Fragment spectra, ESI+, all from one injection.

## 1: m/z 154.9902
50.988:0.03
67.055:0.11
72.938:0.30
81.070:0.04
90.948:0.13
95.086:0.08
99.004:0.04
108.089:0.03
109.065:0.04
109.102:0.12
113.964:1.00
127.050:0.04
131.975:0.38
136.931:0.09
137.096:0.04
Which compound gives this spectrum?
Reads as inorganic or metal-containing ion. Retention time: 3.9 min.

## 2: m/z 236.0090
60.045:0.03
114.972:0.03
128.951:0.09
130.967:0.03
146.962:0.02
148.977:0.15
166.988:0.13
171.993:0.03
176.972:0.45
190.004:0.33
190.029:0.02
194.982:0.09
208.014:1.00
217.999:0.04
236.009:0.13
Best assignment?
Reads as inorganic or metal-containing ion. Retention time: 3.9 min.

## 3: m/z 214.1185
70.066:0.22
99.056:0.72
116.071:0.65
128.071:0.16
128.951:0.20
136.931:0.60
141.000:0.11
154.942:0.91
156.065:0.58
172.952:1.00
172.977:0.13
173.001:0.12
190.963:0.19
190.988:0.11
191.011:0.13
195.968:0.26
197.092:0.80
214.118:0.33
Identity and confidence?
Best ion formula, uncertain: C9H16N3O3+. Retention time: 3.9 min.

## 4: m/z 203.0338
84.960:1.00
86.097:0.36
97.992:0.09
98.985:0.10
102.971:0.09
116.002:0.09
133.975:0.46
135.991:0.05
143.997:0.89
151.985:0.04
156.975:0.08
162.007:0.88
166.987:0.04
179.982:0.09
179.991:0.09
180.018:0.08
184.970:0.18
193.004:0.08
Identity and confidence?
Likely calcium adduct ion: CaC5H11N2O4+. Retention time: 3.9 min.

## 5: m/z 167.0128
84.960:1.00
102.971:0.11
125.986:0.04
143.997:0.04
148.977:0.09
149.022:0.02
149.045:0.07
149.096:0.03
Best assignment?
Reads as inorganic or metal-containing ion. A better scan would help confirm this. Retention time: 3.9 min.

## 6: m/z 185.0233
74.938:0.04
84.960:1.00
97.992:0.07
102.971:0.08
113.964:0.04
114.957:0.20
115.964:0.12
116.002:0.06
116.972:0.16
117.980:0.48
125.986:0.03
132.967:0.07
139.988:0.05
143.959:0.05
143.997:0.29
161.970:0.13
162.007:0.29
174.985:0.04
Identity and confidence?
Reads as inorganic or metal-containing ion. Retention time: 3.9 min.

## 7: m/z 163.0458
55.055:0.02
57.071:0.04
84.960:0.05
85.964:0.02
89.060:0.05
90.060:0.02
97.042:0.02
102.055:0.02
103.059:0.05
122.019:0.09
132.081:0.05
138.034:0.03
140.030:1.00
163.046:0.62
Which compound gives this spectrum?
No formula scored well. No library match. Retention time: 3.9 min.

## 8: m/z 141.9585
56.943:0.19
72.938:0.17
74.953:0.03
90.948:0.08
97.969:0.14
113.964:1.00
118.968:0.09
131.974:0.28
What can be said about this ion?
Reads as inorganic or metal-containing ion. Retention time: 3.9 min.

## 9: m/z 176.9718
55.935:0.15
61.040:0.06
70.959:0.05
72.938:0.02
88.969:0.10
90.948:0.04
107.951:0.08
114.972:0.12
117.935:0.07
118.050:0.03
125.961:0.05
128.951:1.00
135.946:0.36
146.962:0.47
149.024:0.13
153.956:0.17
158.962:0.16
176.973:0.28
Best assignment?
Reads as inorganic or metal-containing ion. Retention time: 4.0 min.

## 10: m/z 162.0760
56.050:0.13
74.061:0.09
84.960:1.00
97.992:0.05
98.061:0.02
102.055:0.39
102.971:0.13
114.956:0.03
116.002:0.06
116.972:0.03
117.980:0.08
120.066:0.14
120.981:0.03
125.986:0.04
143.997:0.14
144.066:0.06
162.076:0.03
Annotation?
Likely formula C6H11NO4 ([M+H]+, ion C6H12NO4+). Much of the strong signal is not assigned to this ion. Retention time: 4.0 min.

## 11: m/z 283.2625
57.071:0.05 [C4H9+]
67.055:0.05 [C5H7+]
69.071:0.12 [C5H9+]
71.050:0.07 [C4H7O+]
81.071:0.19 [C6H9+]
83.086:0.12 [C6H11+]
85.102:0.05 [C6H13+]
93.071:0.05 [C7H9+]
95.086:0.22 [C7H11+]
97.102:0.10 [C7H13+]
109.102:0.14 [C8H13+]
121.102:0.08 [C9H13+]
143.091:0.05
149.133:0.05 [C11H17+]
247.242:0.10 [C18H31+ (loss of 2 H2O)]
265.253:0.10 [C18H33O+ (loss of H2O)]
268.979:0.06
283.263:1.00 [precursor]
Best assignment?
Likely formula C18H34O2 ([M+H]+, ion C18H35O2+). Retention time: 4.0 min.

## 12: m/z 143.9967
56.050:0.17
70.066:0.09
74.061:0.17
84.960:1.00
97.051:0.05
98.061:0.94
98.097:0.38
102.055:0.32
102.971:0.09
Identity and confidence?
No formula scored well. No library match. Retention time: 4.0 min.

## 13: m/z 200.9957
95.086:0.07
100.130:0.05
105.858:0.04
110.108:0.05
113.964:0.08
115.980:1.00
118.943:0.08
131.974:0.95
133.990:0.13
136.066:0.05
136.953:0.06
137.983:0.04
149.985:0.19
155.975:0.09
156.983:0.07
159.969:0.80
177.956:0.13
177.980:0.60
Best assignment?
Reads as inorganic or metal-containing ion. Retention time: 4.0 min.

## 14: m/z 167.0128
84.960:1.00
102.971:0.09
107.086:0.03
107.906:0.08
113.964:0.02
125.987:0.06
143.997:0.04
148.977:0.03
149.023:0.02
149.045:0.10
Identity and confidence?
Reads as inorganic or metal-containing ion. A better scan would help confirm this. Retention time: 4.1 min.

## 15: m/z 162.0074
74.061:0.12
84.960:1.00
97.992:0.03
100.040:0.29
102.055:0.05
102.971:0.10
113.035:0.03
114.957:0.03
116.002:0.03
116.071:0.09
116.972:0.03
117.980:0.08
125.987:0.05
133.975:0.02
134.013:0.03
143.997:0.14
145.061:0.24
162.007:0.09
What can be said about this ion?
Reads as inorganic or metal-containing ion. Retention time: 4.1 min.

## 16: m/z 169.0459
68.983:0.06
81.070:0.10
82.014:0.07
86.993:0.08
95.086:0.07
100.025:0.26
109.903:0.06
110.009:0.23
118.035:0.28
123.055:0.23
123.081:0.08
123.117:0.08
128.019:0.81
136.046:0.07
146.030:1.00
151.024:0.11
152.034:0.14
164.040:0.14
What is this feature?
Likely magnesium adduct ion: MgC5H9N2O3+. A better scan would help confirm this. Retention time: 4.1 min.

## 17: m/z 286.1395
70.066:0.07 [C4H8N+]
84.045:0.11 [C4H6NO+]
85.022:0.03
116.071:0.11 [C5H10NO2+]
153.066:0.24 [C7H9N2O2+]
170.914:0.08
171.076:1.00 [C7H11N2O3+]
182.081:0.23 [C9H12NO3+]
188.924:0.12
201.054:0.04
211.940:0.13
226.940:0.11
227.949:0.04
229.951:0.11
244.951:0.05
266.971:0.03
269.113:0.13 [C12H17N2O5+ (loss of NH3)]
286.140:0.21 [precursor]
Best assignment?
Likely formula C12H19N3O5 ([M+H]+, ion C12H20N3O5+). Retention time: 4.1 min.

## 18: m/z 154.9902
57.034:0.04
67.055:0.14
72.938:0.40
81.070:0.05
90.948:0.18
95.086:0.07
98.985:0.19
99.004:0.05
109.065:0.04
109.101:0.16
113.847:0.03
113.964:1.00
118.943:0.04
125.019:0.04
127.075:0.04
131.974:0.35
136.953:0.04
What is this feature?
Reads as inorganic or metal-containing ion. Retention time: 4.1 min.

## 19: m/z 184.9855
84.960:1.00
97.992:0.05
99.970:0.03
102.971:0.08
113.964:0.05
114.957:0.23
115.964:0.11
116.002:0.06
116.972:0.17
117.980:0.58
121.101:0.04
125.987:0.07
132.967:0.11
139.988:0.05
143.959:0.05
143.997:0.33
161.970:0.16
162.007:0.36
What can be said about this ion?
Reads as inorganic or metal-containing ion. Retention time: 4.1 min.

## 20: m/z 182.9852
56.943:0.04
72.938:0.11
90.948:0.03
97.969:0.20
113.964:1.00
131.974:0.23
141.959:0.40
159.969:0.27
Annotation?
Reads as inorganic or metal-containing ion. Retention time: 4.1 min.

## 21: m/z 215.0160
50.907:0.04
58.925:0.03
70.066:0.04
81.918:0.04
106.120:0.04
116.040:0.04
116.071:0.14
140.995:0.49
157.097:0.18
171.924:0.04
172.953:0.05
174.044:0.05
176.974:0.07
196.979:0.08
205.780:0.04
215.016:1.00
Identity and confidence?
The ion is C6H8NaO7+. Another ion of the same compound would help confirm this. Retention time: 4.1 min.

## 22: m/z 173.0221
58.038:0.04
86.097:0.04
98.985:1.00 [H4O4P+ (loss of C3H6O2)]
113.964:0.05
114.055:0.35
117.838:0.04
120.024:0.07
128.019:0.24
128.071:0.05
130.967:0.07
131.930:0.06
133.843:0.04
146.192:0.04
149.941:0.08
150.941:0.08
151.018:0.06
166.949:0.04
168.940:0.05
What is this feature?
Likely formula C3H9O6P ([M+H]+, ion C3H10O6P+). Retention time: 4.2 min.
Ranked candidates for C3H9O6P [M+H]+: Glycerol 2-phosphate, O=P(O)(O)OC(CO)CO 0.18 | Glycerol 3-phosphate, O=P(O)(O)OCC(O)CO 0.04 | none of these 0.78

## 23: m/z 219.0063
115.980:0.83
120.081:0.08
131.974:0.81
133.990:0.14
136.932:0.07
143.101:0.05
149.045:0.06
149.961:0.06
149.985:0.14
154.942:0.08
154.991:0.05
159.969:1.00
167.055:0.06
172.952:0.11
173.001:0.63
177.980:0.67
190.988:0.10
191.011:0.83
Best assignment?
Reads as inorganic or metal-containing ion. Retention time: 4.2 min.

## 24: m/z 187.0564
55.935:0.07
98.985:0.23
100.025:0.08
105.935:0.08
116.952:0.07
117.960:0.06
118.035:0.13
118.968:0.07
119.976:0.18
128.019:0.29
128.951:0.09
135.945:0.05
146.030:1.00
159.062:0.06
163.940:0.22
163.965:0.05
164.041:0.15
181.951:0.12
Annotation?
Likely magnesium adduct ion: MgC5H11N2O4+. A better scan would help confirm this. Retention time: 4.2 min.

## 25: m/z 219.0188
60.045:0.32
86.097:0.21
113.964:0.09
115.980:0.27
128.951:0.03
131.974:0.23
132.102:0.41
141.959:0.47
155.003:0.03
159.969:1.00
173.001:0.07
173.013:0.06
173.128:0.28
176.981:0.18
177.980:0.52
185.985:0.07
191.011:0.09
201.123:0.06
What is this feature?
Reads as inorganic or metal-containing ion. Retention time: 4.3 min.

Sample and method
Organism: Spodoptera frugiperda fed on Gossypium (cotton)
Acquired on: Q Exactive
Preparation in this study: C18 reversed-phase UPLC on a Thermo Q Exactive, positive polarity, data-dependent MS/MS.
Material: larval midgut content
Method: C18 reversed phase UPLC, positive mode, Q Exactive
Project: Massive Cotton pos gutcontent faeces
